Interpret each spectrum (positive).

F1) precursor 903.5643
625.2620 100 C35H37N4O7+
624.2570 77 C35H36N4O7+•
565.2446 60 C33H33N4O5+
903.5650 59 C55H75N4O7+ (precursor)
626.2718 53 C35H38N4O7+•
566.2557 34 C35H36NO6+
591.2635 15 C37H37NO6+•
593.2509 13 C37H37O7+
589.2207 13 C37H33O7+
569.1960 12
Annotation?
Ion formula probably C55H75N4O7+. Likely class: Tetrapyrroles and derivatives. Elutes at 601 s.
Possible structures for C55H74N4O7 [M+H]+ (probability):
  C=Cc1c(C)c2cc3nc(c4c5nc(cc6[nH]c(cc1[nH]2)c(C)c6CC)C(C)=C5C(=O)OC4(O)C(=O)OC)C(CCC(=O)OCC=C(C)CCCC(C)CCCC(C)CCCC(C)C)C3C (9%)
  C=Cc1c(C)c2cc3nc(c4c5nc(cc6[nH]c(cc1[nH]2)c(C)c6CC)C(C)=C5C1(O)OOC41C(=O)OC)C(CCC(=O)OCC=C(C)CCCC(C)CCCC(C)CCCC(C)C)C3C (3%)
  something else (88%)

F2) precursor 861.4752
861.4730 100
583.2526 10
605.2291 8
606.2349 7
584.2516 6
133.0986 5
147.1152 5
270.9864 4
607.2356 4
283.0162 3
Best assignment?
No confident formula. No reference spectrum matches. Elutes at 612 s.

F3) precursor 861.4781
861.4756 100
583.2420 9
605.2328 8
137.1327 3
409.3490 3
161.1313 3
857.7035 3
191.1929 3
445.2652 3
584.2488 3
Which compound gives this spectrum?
By mass alone: 137.1327 C10H17+. No confident formula. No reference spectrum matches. Elutes at 614 s.

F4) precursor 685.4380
685.4376 100 C42H63NaO4P+ (precursor)
553.3381 2 C32H51NaO4P+
496.2716 2
497.2740 1
609.4025 1
665.4707 1
552.3326 1
608.3932 1 C36H58NaO4P+•
441.2035 1
Annotation?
Likely Tris(2,4-di-tert-butylphenyl)phosphate, CC(C)(C)c1ccc(OP(=O)(Oc2ccc(C(C)(C)C)cc2C(C)(C)C)Oc2ccc(C(C)(C)C)cc2C(C)(C)C)c(C(C)(C)C)c1 (C42H63O4P, [M+Na]+). Likely class: Organic phosphoric acids and derivatives. This ion alone may not settle the call. Elutes at 618 s.

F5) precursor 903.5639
583.2549 100 C33H35N4O6+
625.2679 67 C35H37N4O7+
903.5615 67 C55H75N4O7+ (precursor)
861.5515 43 C53H73N4O6+
584.2571 39
862.5555 30 C53H74N4O6+•
551.2266 23 C32H31N4O5+
626.2686 21
593.2418 21 C34H33N4O6+
597.2712 17 C34H37N4O6+
Best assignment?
Ion formula probably C55H75N4O7+. The call may need more than this one scan. Elutes at 621 s.
Possible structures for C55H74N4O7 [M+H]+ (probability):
  C=Cc1c(C)c2cc3nc(c4c5nc(cc6[nH]c(cc1[nH]2)c(C)c6CC)C(C)=C5C(=O)OC4(O)C(=O)OC)C(CCC(=O)OCC=C(C)CCCC(C)CCCC(C)CCCC(C)C)C3C (10%)
  something else (90%)

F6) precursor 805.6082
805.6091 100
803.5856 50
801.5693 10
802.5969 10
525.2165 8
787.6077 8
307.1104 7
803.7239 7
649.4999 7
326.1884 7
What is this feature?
No confident formula. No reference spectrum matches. Elutes at 629 s.

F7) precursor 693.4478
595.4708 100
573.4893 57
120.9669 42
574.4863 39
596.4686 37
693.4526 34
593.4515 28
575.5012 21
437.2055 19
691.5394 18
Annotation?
Precursor loses H3PO4 to 595.4708. No confident formula. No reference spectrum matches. Elutes at 636 s.

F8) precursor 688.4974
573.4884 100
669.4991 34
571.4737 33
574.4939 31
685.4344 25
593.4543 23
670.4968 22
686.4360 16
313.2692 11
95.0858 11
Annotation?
By mass alone: 95.0858 C7H11+. No confident formula. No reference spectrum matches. Elutes at 640 s.

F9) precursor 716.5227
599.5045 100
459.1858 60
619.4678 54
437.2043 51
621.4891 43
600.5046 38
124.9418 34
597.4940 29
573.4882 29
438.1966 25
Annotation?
Ion formula probably C39H75NO8P+. Elutes at 649 s.

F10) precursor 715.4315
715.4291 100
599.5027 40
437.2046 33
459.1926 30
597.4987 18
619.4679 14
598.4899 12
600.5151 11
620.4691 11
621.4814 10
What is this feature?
No confident formula. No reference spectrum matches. Elutes at 651 s.

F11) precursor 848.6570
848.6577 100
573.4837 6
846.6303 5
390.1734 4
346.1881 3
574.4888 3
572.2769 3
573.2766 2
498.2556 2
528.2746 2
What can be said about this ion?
Ion formula probably C48H91NNaO9+. This ion alone may not settle the call. Elutes at 654 s.

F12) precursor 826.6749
262.2545 100
480.3304 66
167.0694 52 C9H11O3+
610.4659 48 C35H64NO7+
263.2547 32
147.1188 31
278.1379 28 C15H20NO4+
238.0722 25 C11H12NO5+
628.6002 24 C42H78NO2+
350.1933 22
What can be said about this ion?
Ion formula probably C48H92NO9+. Elutes at 655 s.

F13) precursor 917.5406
639.2454 100 C35H35N4O8+
552.2354 54
640.2427 36
899.5306 31 C55H71N4O7+
621.2368 29 C35H33N4O7+
579.2231 23 C33H31N4O6+
517.2159 22
553.2421 18 C32H33N4O5+
900.5305 17
917.5536 17
Best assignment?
Ion formula probably C55H73N4O8+. Elutes at 659 s.

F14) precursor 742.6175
241.0718 100 C11H13O6+
223.0599 19 C11H11O5+
169.0503 17 C8H9O4+
151.0748 15 C9H11O2+
197.0803 14 C10H13O4+
239.0521 13
195.0643 13 C10H11O4+
221.0440 13 C11H9O5+
213.0774 6
259.0803 6 C11H15O7+
What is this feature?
Ion formula probably C43H84NO8+. Elutes at 662 s.

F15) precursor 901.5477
605.2368 100 C35H33N4O6+
623.2508 36 C35H35N4O7+
606.2406 32
545.2162 15 C33H29N4O4+
607.2529 14 C35H35N4O6+
624.2622 13
546.2230 13 C30H32N3O7+
625.2674 10 C35H37N4O7+
573.2132 9 C34H29N4O5+
608.2581 7
Annotation?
Ion C55H73N4O7+, likely [M+H]+ of C55H72N4O7; structure open. Likely class: Tetrapyrroles and derivatives. Elutes at 664 s.
Possible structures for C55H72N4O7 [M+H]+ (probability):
  C=Cc1c(C)c2cc3nc(c4c5[nH]c(cc6nc(cc1[nH]2)C(C=O)=C6CC)c(C)c5C(=O)C4(O)C(=O)OC)C(CCC(=O)OCC=C(C)CCCC(C)CCCC(C)CCCC(C)C)C3C (52%)
  something else (48%)

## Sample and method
Source: Acer (maple)
Acquired on: maXis
Method: maXis Q-TOF, C18, positive ESI
Material: maple leaves
Extract: DCM:MeOH 2:1
Data set: 3DAtta texana fungus garden
Repository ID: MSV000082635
